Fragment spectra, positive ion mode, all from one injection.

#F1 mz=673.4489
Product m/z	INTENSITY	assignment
59.050	0.02	C3H7O+
67.054	0.01	C5H7+
81.070	0.02	C6H9+
89.060	0.03	C4H9O2+
95.085	0.02	C7H11+
109.101	0.01	C8H13+
113.060	0.01	C6H9O2+
121.101	0.01
305.156	0.05	C12H26NaO7+
311.294	0.01	C20H39O2+
319.136	0.02	C12H24NaO8+
349.183	0.02	C14H30NaO8+
363.162	0.22	C14H28NaO9+
364.166	0.02
389.177	0.02	C16H30NaO9+
407.188	0.07	C16H32NaO10+
447.347	0.01	C26H48NaO4+
615.443	0.08	C32H64NaO9+ loss of C2H2O2
616.449	0.01
673.450	1.00	C34H66NaO11+ (precursor)
What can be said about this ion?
[M+Na]+ of C34H66O11; a weak lead is CCCCCCCCCCCCCCCCCC(=O)OCCOCCOCCOCCOCCOCCOCCOCC(=O)O or something close to it. Class: Carboxylic acids and derivatives. Confidence 0.60. RT 8.5 min.
Structure candidates for C34H66O11 [M+Na]+, most likely first: CCCCCCCCCCCCCCCCCC(=O)OCCOCCOCCOCCOCCOCCOCCOCC(=O)O (0.60) | something else (0.40)

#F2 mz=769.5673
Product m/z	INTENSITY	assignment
89.060	0.19	C4H9O2+
133.086	0.10
311.294	1.00	C20H39O2+
312.297	0.08
What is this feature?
[M+H]+ of C40H80O13; a weak lead is CCCCCCCCCCCCCCCCCC(=O)OCCOCCOCCOCCOCCOCCOCCOCCOCCOCCOCCO or something close to it. Confidence 0.67. RT 8.5 min.
Structure candidates for C40H80O13 [M+H]+, most likely first: CCCCCCCCCCCCCCCCCC(=O)OCCOCCOCCOCCOCCOCCOCCOCCOCCOCCOCCO (0.67) | something else (0.33)

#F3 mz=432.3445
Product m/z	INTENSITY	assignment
57.070	0.03	C4H9+
71.086	0.02	C5H11+
83.086	0.02	C6H11+
89.060	0.10
95.085	0.03	C7H11+
97.101	0.02	C7H13+
120.081	0.38	C8H10N+
131.049	0.03	C9H7O+
133.086	0.06
149.059	0.02	C9H9O2+
166.086	0.31	C9H12NO2+
311.294	0.46	C20H39O2+
312.297	0.19
432.345	1.00	C27H46NO3+ (precursor)
Best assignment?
Likely N-Stearoyl phenylalanine, CCCCCCCCCCCCCCCCCC(=O)NC(Cc1ccccc1)C(=O)O or a close isomer (C27H45NO3, [M+H]+). Class: Carboxylic acids and derivatives. Confidence 0.75. RT 8.6 min.
Structure candidates for C27H45NO3 [M+H]+, most likely first: N-Stearoyl phenylalanine, CCCCCCCCCCCCCCCCCC(=O)NC(Cc1ccccc1)C(=O)O (0.75) | something else (0.25)

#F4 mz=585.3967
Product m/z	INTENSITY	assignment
217.104	0.02	C8H18NaO5+
275.110	0.37	C10H20NaO7+
299.138	0.31
300.142	0.03
319.136	0.04	C12H24NaO8+
541.369	0.02	C28H54NaO8+ loss of C2H4O
585.397	1.00	C30H58NaO9+ (precursor)
What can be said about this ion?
[M+Na]+ of C30H58O9; a weak lead is CCCCCCCCCCCCCCCCCC(=O)OCCOCCOCCOCCOCCOCC(=O)O or something close to it. This scan alone may not settle the call. Confidence 0.65. RT 8.6 min.
Structure candidates for C30H58O9 [M+Na]+, most likely first: CCCCCCCCCCCCCCCCCC(=O)OCCOCCOCCOCCOCCOCC(=O)O (0.65) | something else (0.35)

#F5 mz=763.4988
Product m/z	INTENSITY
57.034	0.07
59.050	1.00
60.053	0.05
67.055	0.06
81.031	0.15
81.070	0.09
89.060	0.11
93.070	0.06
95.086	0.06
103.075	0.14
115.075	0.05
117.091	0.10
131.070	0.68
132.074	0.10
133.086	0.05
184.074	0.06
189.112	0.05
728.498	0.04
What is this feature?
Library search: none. No formula scored well. By mass alone: 131.070 C6H11O3+, 117.091 C6H13O2+, 115.075 C6H11O2+, 103.075 C5H11O2+, 95.086 C7H11+, 93.070 C7H9+, 89.060 C4H9O2+, 81.070 C6H9+, 67.055 C5H7+, 59.050 C3H7O+, 57.034 C3H5O+. RT 8.6 min.

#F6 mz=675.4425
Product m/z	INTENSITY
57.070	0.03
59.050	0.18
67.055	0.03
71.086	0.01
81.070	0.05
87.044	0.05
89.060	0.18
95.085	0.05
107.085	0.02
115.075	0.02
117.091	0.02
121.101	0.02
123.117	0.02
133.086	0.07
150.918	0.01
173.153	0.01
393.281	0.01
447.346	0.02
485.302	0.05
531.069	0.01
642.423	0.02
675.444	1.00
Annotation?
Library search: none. No formula scored well. By mass alone: 123.117 C9H15+, 117.091 C6H13O2+, 107.085 C8H11+, 95.085 C7H11+, 89.060 C4H9O2+, 87.044 C4H7O2+, 81.070 C6H9+, 71.086 C5H11+, 67.055 C5H7+, 59.050 C3H7O+, 57.070 C4H9+. Often a marker: 89.060 (polyethylene glycol unit); isomers are possible. RT 8.6 min.

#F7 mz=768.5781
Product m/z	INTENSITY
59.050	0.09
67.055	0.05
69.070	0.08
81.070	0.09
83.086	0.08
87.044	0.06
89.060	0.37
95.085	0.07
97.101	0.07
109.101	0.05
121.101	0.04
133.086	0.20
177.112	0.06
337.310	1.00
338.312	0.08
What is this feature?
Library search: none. No formula scored well. By mass alone: 97.101 C7H13+, 95.085 C7H11+, 89.060 C4H9O2+, 87.044 C4H7O2+, 83.086 C6H11+, 81.070 C6H9+, 69.070 C5H9+, 67.055 C5H7+, 59.050 C3H7O+. Often a marker: 89.060 (polyethylene glycol unit); isomers are possible. RT 8.6 min.

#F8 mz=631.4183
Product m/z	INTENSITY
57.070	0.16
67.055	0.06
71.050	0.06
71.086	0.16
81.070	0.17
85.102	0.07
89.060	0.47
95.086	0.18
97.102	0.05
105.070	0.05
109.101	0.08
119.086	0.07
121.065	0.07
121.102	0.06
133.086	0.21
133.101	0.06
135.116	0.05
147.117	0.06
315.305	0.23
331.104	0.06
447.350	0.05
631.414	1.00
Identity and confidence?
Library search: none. Candidate ion formulas, none certain: C37H59O8+, score 0.70. Top candidate: [M+H]+ of C37H58O8. Under C37H59O8+: fragment formulas: 315.305 C23H39+, 147.117 C11H15+, 135.116 C10H15+, 121.065 C8H9O+, 119.086 C9H11+, 109.101 C8H13+, 105.070 C8H9+, 97.102 C7H13+, 95.086 C7H11+, 85.102 C6H13+, 81.070 C6H9+, 71.086 C5H11+, 71.050 C4H7O+, 67.055 C5H7+, 57.070 C4H9+. RT 8.7 min.

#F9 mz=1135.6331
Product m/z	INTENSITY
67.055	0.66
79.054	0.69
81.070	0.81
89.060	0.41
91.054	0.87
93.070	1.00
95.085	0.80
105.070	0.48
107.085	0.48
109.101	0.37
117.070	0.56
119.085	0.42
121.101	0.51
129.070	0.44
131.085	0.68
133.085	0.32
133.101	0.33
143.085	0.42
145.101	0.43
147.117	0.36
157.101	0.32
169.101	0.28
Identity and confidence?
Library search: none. No formula scored well. By mass alone: 169.101 C13H13+, 157.101 C12H13+, 147.117 C11H15+, 145.101 C11H13+, 143.085 C11H11+, 131.085 C10H11+, 129.070 C10H9+, 119.085 C9H11+, 117.070 C9H9+, 109.101 C8H13+, 107.085 C8H11+, 105.070 C8H9+, 95.085 C7H11+, 93.070 C7H9+, 91.054 C7H7+, 89.060 C4H9O2+, 81.070 C6H9+, 79.054 C6H7+, 67.055 C5H7+. Often a marker: 91.054 (benzyl or tropylium), 89.060 (polyethylene glycol unit); isomers are possible. RT 8.7 min.

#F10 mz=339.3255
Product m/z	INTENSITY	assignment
55.055	0.27	C4H7+
57.070	0.63	C4H9+
67.054	0.28	C5H7+
69.070	0.80	C5H9+
71.086	0.58	C5H11+
81.070	0.66	C6H9+
83.086	0.84	C6H11+
85.101	0.34	C6H13+
93.070	0.36	C7H9+
95.085	0.72	C7H11+
97.065	0.33	C6H9O+
97.101	0.91	C7H13+
107.085	0.38	C8H11+
109.101	0.50	C8H13+
111.117	0.44	C8H15+
121.101	0.77
123.117	0.30	C9H15+
135.117	0.96	C10H15+
149.132	0.58	C11H17+
163.148	0.37	C12H19+
275.273	1.00	C20H35+ loss of C2H8O2
293.283	0.82	C20H37O+ loss of C2H6O
Annotation?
[M+H-H2O]+ of C22H44O3; a weak lead is 8-hydroxydocosanoic acid, CCCCCCCCCCCCCCC(O)CCCCCCC(=O)O or something close to it. Class: Fatty Acyls. Confidence 0.51. RT 8.7 min.

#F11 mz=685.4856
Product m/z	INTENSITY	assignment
57.070	0.03	C4H9+
59.049	0.21	C3H7O+
67.054	0.06	C5H7+
69.070	0.03	C5H9+
81.070	0.06	C6H9+
87.044	0.03	C4H7O2+
89.060	0.07
95.086	0.07	C7H11+
99.081	0.02	C6H11O+
101.060	0.04	C5H9O2+
109.101	0.03	C8H13+
115.075	0.02	C6H11O2+
117.091	0.03	C6H13O2+
121.101	0.03
133.086	0.02
135.117	0.02	C10H15+
177.112	0.02
370.992	0.02
375.201	0.03
427.393	0.02	C28H52NaO+
462.423	0.02
685.487	1.00	C36H70NaO10+ (precursor)
What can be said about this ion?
Tentative composition C36H70NaO10+. Another ion of the same compound would help confirm this. Confidence 0.80. RT 8.7 min.

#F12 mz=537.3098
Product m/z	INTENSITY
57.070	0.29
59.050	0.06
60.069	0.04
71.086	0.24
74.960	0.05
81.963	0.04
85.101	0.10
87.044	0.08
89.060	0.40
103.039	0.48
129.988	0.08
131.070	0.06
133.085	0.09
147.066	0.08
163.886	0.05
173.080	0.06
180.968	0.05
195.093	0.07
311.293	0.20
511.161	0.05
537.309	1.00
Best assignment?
Tentative composition C31H47NaO4P+. Another ion of the same compound would help confirm this. RT 8.7 min.

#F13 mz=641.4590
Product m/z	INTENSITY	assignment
57.070	0.03	C4H9+
59.050	0.20	C3H7O+
69.070	0.03	C5H9+
73.065	0.05	C4H9O+
81.070	0.05	C6H9+
85.101	0.03	C6H13+
87.044	0.04	C4H7O2+
89.059	0.19
95.085	0.04	C7H11+
97.101	0.04	C7H13+
123.117	0.03	C9H15+
133.086	0.11
133.101	0.03
227.200	0.04	C14H27O2+
255.229	0.04
327.710	0.03
400.351	0.03
476.235	0.03
480.350	0.03
515.682	0.03
639.060	0.03
641.461	1.00	C34H66NaO9+ (precursor)
Best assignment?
C34H66NaO9+; most likely C34H66O9 as [M+Na]+. No structure assigned. Another ion of the same compound would help confirm this. Confidence 0.80. RT 8.7 min.

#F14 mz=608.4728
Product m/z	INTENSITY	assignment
57.070	0.08	C4H9+
59.050	0.19	C3H7O+
69.070	0.05	C5H9+
71.086	0.07	C5H11+
73.065	0.05	C4H9O+
81.070	0.06	C6H9+
87.044	0.08	C4H7O2+
89.060	0.41
95.085	0.14	C7H11+
133.085	0.29
143.107	1.00	C8H15O2+
165.091	0.72	C10H13O2+
166.094	0.13
171.138	0.77	C10H19O2+
177.112	0.06
227.201	0.96	C14H27O2+
255.231	0.74	C16H31O2+
311.294	0.14	C20H39O2+
487.377	0.06
547.395	0.08
548.395	0.06
571.466	0.04
What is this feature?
[M+NH4]+ of C32H62O9; a weak lead is CCCCCCCCCCCC(=O)OCCOCCOCCOCCOCCOCCOC(=O)CCCCCCC or something close to it. Confidence 0.52. RT 8.8 min.
Structure candidates for C32H62O9 [M+NH4]+, most likely first: CCCCCCCCCCCC(=O)OCCOCCOCCOCCOCCOCCOC(=O)CCCCCCC (0.52) | CCCCCCCCCCCC(=O)OCCOCCOCCOCCOCCOCCOC(=O)C(CC)CCCC (0.10) | something else (0.38)

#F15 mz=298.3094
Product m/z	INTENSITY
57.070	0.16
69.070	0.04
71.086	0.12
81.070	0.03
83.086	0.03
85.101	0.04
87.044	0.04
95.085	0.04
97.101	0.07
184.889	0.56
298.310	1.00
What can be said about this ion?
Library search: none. No formula scored well. By mass alone: 97.101 C7H13+, 95.085 C7H11+, 87.044 C4H7O2+, 85.101 C6H13+, 83.086 C6H11+, 81.070 C6H9+, 71.086 C5H11+, 69.070 C5H9+, 57.070 C4H9+. RT 8.8 min.

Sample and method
Organism: Homo sapiens
MS platform: Q Exactive
Study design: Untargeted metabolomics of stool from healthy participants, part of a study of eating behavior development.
Method: C18 RP-UHPLC, Q Exactive, positive mode
Material: stool
Clinical group: healthy
Extract: ethanol-water (9:1)
Dataset: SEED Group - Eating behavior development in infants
